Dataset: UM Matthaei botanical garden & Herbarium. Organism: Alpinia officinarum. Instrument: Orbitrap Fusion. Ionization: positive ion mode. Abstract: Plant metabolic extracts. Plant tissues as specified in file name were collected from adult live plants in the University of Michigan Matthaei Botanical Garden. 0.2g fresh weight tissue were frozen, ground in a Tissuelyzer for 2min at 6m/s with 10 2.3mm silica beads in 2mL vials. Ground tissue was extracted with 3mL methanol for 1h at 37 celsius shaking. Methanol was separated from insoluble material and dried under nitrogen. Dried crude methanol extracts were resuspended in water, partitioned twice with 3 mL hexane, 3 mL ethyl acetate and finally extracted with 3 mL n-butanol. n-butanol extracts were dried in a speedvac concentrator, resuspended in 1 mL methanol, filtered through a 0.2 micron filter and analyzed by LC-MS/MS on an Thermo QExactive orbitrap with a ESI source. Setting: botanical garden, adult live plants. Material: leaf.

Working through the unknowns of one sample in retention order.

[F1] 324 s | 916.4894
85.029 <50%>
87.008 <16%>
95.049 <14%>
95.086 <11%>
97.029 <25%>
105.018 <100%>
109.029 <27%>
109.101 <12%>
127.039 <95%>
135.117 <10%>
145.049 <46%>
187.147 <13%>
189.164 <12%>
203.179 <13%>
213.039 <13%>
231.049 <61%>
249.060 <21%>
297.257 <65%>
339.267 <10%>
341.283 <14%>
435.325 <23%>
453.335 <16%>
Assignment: C45H74NO18+; most likely C45H70O18 as [M+NH4]+. No structure assigned. (p = 0.78).
Peaks: 453.335: C30H45O3+; 435.325: C30H43O2+; 341.283: C24H37O+; 339.267: C24H35O+; 297.257: C22H33+; 249.060: C9H13O8+; 231.049: C9H11O7+; 213.039: C9H9O6+; 203.179: C15H23+; 189.164: C14H21+; 145.049: C6H9O4+; 135.117: C10H15+; 127.039: C6H7O3+; 109.101: C8H13+; 109.029: C6H5O2+; 105.018: C3H5O4+; 97.029: C5H5O2+; 95.086: C7H11+; 95.049: C6H7O+; 87.008: C3H3O3+; 85.029: C4H5O2+

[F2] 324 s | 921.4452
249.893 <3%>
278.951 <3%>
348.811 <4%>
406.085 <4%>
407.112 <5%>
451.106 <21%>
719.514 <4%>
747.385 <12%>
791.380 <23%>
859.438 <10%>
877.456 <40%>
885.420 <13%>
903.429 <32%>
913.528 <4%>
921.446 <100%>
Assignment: C45H70NaO18+; most likely C45H70O18 as [M+Na]+. No structure assigned. Another ion of the same compound would help confirm this. (p = 0.72).
Peaks: 921.446: C45H70NaO18+ (precursor); 877.456: C44H70NaO16+ (loss of CO2); 859.438: C42H67O18+ (loss of C3H3Na); 791.380: C39H60NaO15+; 747.385: C36H59O16+; 451.106: C15H24NaO14+; 406.085: C26H14O5+•

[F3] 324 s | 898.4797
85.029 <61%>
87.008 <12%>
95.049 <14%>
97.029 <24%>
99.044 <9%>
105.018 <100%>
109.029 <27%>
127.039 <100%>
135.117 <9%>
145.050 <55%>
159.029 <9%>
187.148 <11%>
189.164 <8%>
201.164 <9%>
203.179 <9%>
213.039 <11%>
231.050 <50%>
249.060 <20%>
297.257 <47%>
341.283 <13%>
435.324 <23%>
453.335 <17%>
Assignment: C45H72NO17+; most likely C45H68O17 as [M+NH4]+. No structure assigned. (p = 0.85).
Peaks: 453.335: C30H45O3+; 341.283: C24H37O+; 297.257: C22H33+; 249.060: C9H13O8+; 231.050: C9H11O7+; 213.039: C9H9O6+; 203.179: C15H23+; 201.164: C15H21+; 189.164: C14H21+; 187.148: C14H19+; 159.029: C6H7O5+; 145.050: C6H9O4+; 135.117: C10H15+; 127.039: C6H7O3+; 109.029: C6H5O2+; 105.018: C3H5O4+; 99.044: C5H7O2+; 97.029: C5H5O2+; 95.049: C6H7O+; 87.008: C3H3O3+; 85.029: C4H5O2+

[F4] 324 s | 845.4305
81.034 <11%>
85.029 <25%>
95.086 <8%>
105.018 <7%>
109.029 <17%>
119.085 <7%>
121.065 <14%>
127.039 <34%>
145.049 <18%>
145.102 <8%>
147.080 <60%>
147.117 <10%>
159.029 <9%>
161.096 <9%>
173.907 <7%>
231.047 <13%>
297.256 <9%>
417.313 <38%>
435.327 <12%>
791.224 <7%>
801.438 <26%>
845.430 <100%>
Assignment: Small ions: 147.117 C11H15+, 145.102 C11H13+, 119.085 C9H11+, 109.029 C6H5O2+, 105.018 C3H5O4+, 95.086 C7H11+, 85.029 C4H5O2+, 81.034 C5H5O+. Formula: undetermined. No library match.

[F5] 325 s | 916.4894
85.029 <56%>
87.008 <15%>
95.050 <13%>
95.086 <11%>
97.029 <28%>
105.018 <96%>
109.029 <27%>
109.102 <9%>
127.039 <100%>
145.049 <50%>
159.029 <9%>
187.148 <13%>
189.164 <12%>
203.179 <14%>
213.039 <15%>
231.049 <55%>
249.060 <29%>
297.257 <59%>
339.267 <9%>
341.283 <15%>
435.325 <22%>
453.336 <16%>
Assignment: C45H74NO18+; most likely C45H70O18 as [M+NH4]+. No structure assigned. (p = 0.78).
Peaks: 453.336: C30H45O3+; 435.325: C30H43O2+; 341.283: C24H37O+; 339.267: C24H35O+; 297.257: C22H33+; 249.060: C9H13O8+; 231.049: C9H11O7+; 213.039: C9H9O6+; 203.179: C15H23+; 189.164: C14H21+; 187.148: C14H19+; 159.029: C6H7O5+; 145.049: C6H9O4+; 127.039: C6H7O3+; 109.102: C8H13+; 109.029: C6H5O2+; 105.018: C3H5O4+; 97.029: C5H5O2+; 95.086: C7H11+; 95.050: C6H7O+; 87.008: C3H3O3+; 85.029: C4H5O2+

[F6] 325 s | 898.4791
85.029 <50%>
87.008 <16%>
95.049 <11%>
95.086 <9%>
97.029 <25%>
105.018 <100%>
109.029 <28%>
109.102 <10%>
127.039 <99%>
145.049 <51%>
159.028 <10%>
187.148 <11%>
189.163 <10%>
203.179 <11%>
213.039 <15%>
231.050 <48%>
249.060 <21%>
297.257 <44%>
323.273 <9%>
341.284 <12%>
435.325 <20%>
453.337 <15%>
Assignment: C45H72NO17+; most likely C45H68O17 as [M+NH4]+. No structure assigned. (p = 0.85).
Peaks: 453.337: C30H45O3+; 435.325: C30H43O2+; 341.284: C24H37O+; 323.273: C24H35+; 297.257: C22H33+; 249.060: C9H13O8+; 231.050: C9H11O7+; 213.039: C9H9O6+; 203.179: C15H23+; 189.163: C14H21+; 187.148: C14H19+; 159.028: C6H7O5+; 145.049: C6H9O4+; 127.039: C6H7O3+; 109.102: C8H13+; 109.029: C6H5O2+; 105.018: C3H5O4+; 97.029: C5H5O2+; 95.086: C7H11+; 95.049: C6H7O+; 87.008: C3H3O3+; 85.029: C4H5O2+

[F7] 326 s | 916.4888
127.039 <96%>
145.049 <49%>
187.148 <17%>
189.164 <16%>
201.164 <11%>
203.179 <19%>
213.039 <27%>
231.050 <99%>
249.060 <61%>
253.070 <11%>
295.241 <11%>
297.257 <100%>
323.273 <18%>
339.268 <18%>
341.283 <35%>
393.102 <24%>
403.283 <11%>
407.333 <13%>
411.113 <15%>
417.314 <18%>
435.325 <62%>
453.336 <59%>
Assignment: C45H74NO18+; most likely C45H70O18 as [M+NH4]+. No structure assigned. (p = 0.75).
Peaks: 453.336: C30H45O3+; 435.325: C30H43O2+; 411.113: C15H23O13+; 407.333: C29H43O+; 393.102: C15H21O12+; 341.283: C24H37O+; 339.268: C24H35O+; 323.273: C24H35+; 297.257: C22H33+; 253.070: C12H13O6+; 249.060: C9H13O8+; 231.050: C9H11O7+; 213.039: C9H9O6+; 203.179: C15H23+; 201.164: C15H21+; 189.164: C14H21+; 187.148: C14H19+; 145.049: C6H9O4+; 127.039: C6H7O3+

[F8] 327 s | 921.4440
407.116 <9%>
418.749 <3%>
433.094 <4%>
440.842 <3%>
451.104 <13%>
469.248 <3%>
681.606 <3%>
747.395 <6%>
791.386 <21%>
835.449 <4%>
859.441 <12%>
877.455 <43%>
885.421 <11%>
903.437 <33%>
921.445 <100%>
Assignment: C45H70NaO18+; most likely C45H70O18 as [M+Na]+. No structure assigned. Another ion of the same compound would help confirm this. (p = 0.72).
Peaks: 921.445: C45H70NaO18+ (precursor); 903.437: C45H68NaO17+ (loss of H2O); 877.455: C44H70NaO16+ (loss of CO2); 407.116: C14H24NaO12+

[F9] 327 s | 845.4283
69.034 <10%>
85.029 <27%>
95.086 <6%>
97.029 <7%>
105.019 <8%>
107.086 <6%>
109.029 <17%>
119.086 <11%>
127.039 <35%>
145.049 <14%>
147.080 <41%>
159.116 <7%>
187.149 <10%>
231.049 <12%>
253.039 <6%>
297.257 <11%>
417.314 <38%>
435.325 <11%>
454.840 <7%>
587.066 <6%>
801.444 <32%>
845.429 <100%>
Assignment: Best ion formula, uncertain: C40H65N2O17+. Another ion of the same compound would help confirm this. (p = 0.55).
Peaks: 845.429: C40H65N2O17+ (precursor); 435.325: C30H43O2+; 417.314: C30H41O+; 297.257: C22H33+; 231.049: C9H11O7+; 187.149: C14H19+; 159.116: C12H15+; 147.080: C10H11O+; 145.049: C6H9O4+; 127.039: C6H7O3+; 119.086: C9H11+; 109.029: C6H5O2+; 107.086: C8H11+; 105.019: C3H5O4+; 97.029: C5H5O2+; 95.086: C7H11+; 85.029: C4H5O2+; 69.034: C4H5O+

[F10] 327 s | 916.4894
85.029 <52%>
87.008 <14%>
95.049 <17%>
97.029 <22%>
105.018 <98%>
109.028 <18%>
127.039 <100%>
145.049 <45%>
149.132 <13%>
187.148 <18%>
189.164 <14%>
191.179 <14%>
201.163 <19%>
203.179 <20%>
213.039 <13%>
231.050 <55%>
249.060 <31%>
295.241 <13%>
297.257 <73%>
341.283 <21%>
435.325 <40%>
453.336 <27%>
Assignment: C45H74NO18+; most likely C45H70O18 as [M+NH4]+. No structure assigned. (p = 0.78).
Peaks: 453.336: C30H45O3+; 435.325: C30H43O2+; 297.257: C22H33+; 295.241: C22H31+; 249.060: C9H13O8+; 231.050: C9H11O7+; 213.039: C9H9O6+; 203.179: C15H23+; 189.164: C14H21+; 187.148: C14H19+; 149.132: C11H17+; 145.049: C6H9O4+; 127.039: C6H7O3+; 109.028: C6H5O2+; 105.018: C3H5O4+; 97.029: C5H5O2+; 95.049: C6H7O+; 87.008: C3H3O3+; 85.029: C4H5O2+

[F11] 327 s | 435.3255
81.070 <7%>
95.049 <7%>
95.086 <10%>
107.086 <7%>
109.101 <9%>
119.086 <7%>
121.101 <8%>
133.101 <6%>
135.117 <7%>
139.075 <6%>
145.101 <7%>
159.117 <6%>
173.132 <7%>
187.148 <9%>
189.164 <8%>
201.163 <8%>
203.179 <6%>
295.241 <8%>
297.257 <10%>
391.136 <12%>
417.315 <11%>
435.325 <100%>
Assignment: The ion is C30H43O2+. (p = 1.00).
Peaks: 435.325: C30H43O2+ (precursor); 417.315: C30H41O+ (loss of H2O); 297.257: C22H33+; 203.179: C15H23+; 201.163: C15H21+; 189.164: C14H21+; 187.148: C14H19+; 173.132: C13H17+; 159.117: C12H15+; 145.101: C11H13+; 139.075: C8H11O2+; 135.117: C10H15+; 133.101: C10H13+; 121.101: C9H13+; 119.086: C9H11+; 109.101: C8H13+; 107.086: C8H11+; 95.086: C7H11+; 95.049: C6H7O+; 81.070: C6H9+

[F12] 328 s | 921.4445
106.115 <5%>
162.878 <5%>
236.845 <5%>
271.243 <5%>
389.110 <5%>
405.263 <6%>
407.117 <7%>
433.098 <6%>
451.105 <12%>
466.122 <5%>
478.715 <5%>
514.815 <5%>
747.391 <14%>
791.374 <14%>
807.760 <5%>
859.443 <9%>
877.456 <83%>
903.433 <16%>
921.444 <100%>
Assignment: C45H70NaO18+; most likely C45H70O18 as [M+Na]+. No structure assigned. Another ion of the same compound would help confirm this. (p = 0.72).
Peaks: 921.444: C45H70NaO18+ (precursor); 903.433: C45H68NaO17+ (loss of H2O); 877.456: C44H70NaO16+ (loss of CO2); 859.443: C44H68NaO15+ (loss of CH2O3); 791.374: C37H59O18+; 747.391: C38H60NaO13+; 389.110: C16H21O11+; 271.243: C20H31+

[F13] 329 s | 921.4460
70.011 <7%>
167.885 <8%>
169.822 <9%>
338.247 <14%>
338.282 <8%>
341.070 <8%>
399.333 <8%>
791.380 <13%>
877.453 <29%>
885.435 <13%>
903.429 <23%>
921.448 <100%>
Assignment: C45H70NaO18+; most likely C45H70O18 as [M+Na]+. No structure assigned. Another ion of the same compound would help confirm this. (p = 0.72).
Peaks: 921.448: C45H70NaO18+ (precursor); 877.453: C44H70NaO16+ (loss of CO2); 791.380: C39H60NaO15+; 341.070: C9H18NaO12+; 338.247: C20H34O4+•

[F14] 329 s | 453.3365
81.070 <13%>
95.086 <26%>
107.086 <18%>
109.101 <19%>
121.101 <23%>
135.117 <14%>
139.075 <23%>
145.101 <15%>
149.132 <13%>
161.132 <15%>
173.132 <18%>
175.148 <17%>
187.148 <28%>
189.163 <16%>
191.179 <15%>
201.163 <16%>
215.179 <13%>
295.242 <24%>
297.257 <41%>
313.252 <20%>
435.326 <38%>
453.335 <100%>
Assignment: The ion is C30H45O3+. (p = 0.99).
Peaks: 453.335: C30H45O3+ (precursor); 435.326: C30H43O2+ (loss of H2O); 313.252: C22H33O+; 295.242: C22H31+; 215.179: C16H23+; 201.163: C15H21+; 191.179: C14H23+; 189.163: C14H21+; 187.148: C14H19+; 175.148: C13H19+; 161.132: C12H17+; 149.132: C11H17+; 145.101: C11H13+; 139.075: C8H11O2+; 135.117: C10H15+; 121.101: C9H13+; 109.101: C8H13+; 107.086: C8H11+; 95.086: C7H11+; 81.070: C6H9+

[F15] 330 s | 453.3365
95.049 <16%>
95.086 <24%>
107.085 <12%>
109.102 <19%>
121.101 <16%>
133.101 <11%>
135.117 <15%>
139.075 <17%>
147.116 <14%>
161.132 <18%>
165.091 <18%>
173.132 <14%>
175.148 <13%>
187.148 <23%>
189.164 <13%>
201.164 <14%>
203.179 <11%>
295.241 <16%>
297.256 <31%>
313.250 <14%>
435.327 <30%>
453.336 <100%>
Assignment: The ion is C30H45O3+. (p = 0.99).
Peaks: 453.336: C30H45O3+ (precursor); 435.327: C30H43O2+ (loss of H2O); 203.179: C15H23+; 201.164: C15H21+; 189.164: C14H21+; 187.148: C14H19+; 175.148: C13H19+; 165.091: C10H13O2+; 161.132: C12H17+; 147.116: C11H15+; 139.075: C8H11O2+; 135.117: C10H15+; 133.101: C10H13+; 121.101: C9H13+; 109.102: C8H13+; 107.085: C8H11+; 95.086: C7H11+; 95.049: C6H7O+

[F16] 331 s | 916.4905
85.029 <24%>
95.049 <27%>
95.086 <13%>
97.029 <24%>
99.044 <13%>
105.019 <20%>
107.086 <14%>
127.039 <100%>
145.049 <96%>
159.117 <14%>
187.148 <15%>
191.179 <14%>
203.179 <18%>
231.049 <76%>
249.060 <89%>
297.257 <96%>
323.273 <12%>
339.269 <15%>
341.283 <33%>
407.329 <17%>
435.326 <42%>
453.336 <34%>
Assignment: C45H74NO18+; most likely C45H70O18 as [M+NH4]+. No structure assigned. (p = 0.78).
Peaks: 453.336: C30H45O3+; 435.326: C30H43O2+; 341.283: C24H37O+; 339.269: C24H35O+; 323.273: C24H35+; 297.257: C22H33+; 249.060: C9H13O8+; 231.049: C9H11O7+; 203.179: C15H23+; 191.179: C14H23+; 187.148: C14H19+; 159.117: C12H15+; 145.049: C6H9O4+; 127.039: C6H7O3+; 107.086: C8H11+; 105.019: C3H5O4+; 99.044: C5H7O2+; 97.029: C5H5O2+; 95.086: C7H11+; 95.049: C6H7O+; 85.029: C4H5O2+

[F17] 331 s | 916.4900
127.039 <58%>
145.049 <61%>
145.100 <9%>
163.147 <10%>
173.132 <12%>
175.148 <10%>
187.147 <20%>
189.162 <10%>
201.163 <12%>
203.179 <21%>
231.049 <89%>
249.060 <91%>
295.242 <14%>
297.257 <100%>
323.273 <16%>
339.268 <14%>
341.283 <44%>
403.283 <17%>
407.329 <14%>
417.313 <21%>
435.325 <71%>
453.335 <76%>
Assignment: C45H74NO18+; most likely C45H70O18 as [M+NH4]+. No structure assigned. (p = 0.75).
Peaks: 453.335: C30H45O3+; 435.325: C30H43O2+; 407.329: C29H43O+; 403.283: C25H39O4+; 341.283: C24H37O+; 339.268: C24H35O+; 323.273: C24H35+; 297.257: C22H33+; 295.242: C22H31+; 249.060: C9H13O8+; 231.049: C9H11O7+; 203.179: C15H23+; 201.163: C15H21+; 175.148: C13H19+; 173.132: C13H17+; 145.049: C6H9O4+; 127.039: C6H7O3+

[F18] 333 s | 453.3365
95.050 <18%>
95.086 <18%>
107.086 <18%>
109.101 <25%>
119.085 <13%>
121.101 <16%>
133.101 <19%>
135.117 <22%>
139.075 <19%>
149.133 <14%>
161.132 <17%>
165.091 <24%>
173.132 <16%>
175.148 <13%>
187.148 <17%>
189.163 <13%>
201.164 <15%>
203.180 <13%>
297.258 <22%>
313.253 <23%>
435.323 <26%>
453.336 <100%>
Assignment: The ion is C30H45O3+. (p = 1.00).
Peaks: 453.336: C30H45O3+ (precursor); 313.253: C22H33O+; 297.258: C22H33+; 203.180: C15H23+; 201.164: C15H21+; 189.163: C14H21+; 187.148: C14H19+; 175.148: C13H19+; 173.132: C13H17+; 165.091: C10H13O2+; 161.132: C12H17+; 149.133: C11H17+; 139.075: C8H11O2+; 135.117: C10H15+; 133.101: C10H13+; 121.101: C9H13+; 119.085: C9H11+; 109.101: C8H13+; 107.086: C8H11+; 95.086: C7H11+; 95.050: C6H7O+

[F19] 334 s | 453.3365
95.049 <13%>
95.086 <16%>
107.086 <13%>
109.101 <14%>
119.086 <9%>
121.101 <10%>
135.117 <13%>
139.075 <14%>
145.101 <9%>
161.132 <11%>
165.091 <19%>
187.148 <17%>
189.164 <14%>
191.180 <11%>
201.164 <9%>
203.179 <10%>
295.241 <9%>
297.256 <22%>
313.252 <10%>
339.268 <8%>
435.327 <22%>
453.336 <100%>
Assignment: The ion is C30H45O3+. (p = 1.00).
Peaks: 453.336: C30H45O3+ (precursor); 435.327: C30H43O2+ (loss of H2O); 339.268: C24H35O+; 313.252: C22H33O+; 203.179: C15H23+; 201.164: C15H21+; 191.180: C14H23+; 189.164: C14H21+; 187.148: C14H19+; 165.091: C10H13O2+; 161.132: C12H17+; 145.101: C11H13+; 139.075: C8H11O2+; 135.117: C10H15+; 121.101: C9H13+; 119.086: C9H11+; 109.101: C8H13+; 107.086: C8H11+; 95.086: C7H11+; 95.049: C6H7O+

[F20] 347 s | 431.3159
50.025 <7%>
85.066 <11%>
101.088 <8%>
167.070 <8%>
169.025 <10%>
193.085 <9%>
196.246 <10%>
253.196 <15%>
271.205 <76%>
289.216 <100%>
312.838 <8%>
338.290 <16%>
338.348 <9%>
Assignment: C27H43O4+; most likely C27H42O4 as [M+H]+. No structure assigned. (p = 0.86).
Peaks: 289.216: C19H29O2+; 271.205: C19H27O+; 253.196: C19H25+; 193.085: C11H13O3+; 167.070: C9H11O3+; 85.066: C5H9O+
Ranked candidates for C27H42O4 [M+H]+: 1beta-Hydroxycrabbogenin, C=C1CCC2(OC1)OC1CC3C4CCC5CC(O)CC(O)C5(C)C4CCC3(C)C1C2C: 0.10; CC1C2C(CC3C4CCC5CC(O)CCC5(C)C4C=CC32C)OC12CCC(C)(O)CO2: 0.03; not listed: 0.87

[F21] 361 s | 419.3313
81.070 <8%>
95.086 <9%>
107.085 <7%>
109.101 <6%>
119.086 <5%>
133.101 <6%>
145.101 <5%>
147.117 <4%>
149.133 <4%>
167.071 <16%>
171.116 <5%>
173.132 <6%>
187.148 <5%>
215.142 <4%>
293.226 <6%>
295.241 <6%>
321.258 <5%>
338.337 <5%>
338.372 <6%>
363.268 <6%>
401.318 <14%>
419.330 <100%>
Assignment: The ion is C30H43O+. Another ion of the same compound would help confirm this. (p = 0.93).
Peaks: 419.330: C30H43O+ (precursor); 363.268: C26H35O+ (loss of C4H8); 321.258: C24H33+ (loss of C6H10O); 295.241: C22H31+; 293.226: C22H29+; 187.148: C14H19+; 173.132: C13H17+; 171.116: C13H15+; 149.133: C11H17+; 147.117: C11H15+; 145.101: C11H13+; 133.101: C10H13+; 119.086: C9H11+; 109.101: C8H13+; 107.085: C8H11+; 95.086: C7H11+; 81.070: C6H9+

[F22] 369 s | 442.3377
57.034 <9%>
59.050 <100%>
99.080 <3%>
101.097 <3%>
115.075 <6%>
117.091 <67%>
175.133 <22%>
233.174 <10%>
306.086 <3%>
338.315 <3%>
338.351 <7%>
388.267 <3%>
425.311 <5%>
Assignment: Likely PPG (7), CC(O)COC(C)COC(C)COC(C)COC(C)COC(C)COC(C)CO (C21H44O8, [M+NH4]+). Likely class: Organooxygen compounds. (p = 0.86).
Peaks: 425.311: C21H45O8+ (loss of NH3); 233.174: C12H25O4+; 175.133: C9H19O3+; 117.091: C6H13O2+; 115.075: C6H11O2+; 59.050: C3H7O+; 57.034: C3H5O+
Ranked candidates for C21H44O8 [M+NH4]+: PPG (7), CC(O)COC(C)COC(C)COC(C)COC(C)COC(C)COC(C)CO: 0.86; CC(O)COCC(C)OCC(C)OCC(C)OCC(C)OCC(C)OCC(C)O: 0.03; not listed: 0.11
